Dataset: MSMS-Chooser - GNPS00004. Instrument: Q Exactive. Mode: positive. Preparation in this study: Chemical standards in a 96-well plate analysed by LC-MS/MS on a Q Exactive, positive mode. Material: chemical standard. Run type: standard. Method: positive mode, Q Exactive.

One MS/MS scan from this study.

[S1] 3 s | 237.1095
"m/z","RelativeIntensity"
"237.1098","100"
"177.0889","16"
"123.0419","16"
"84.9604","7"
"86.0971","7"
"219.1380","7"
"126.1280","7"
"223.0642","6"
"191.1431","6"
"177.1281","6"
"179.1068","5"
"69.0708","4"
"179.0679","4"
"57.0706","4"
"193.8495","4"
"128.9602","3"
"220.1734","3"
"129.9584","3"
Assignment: Neutral losses: C2H4O2 to 177.0889. Small ions: 69.0708 C5H9+, 57.0706 C4H9+. Formula: undetermined. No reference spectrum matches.
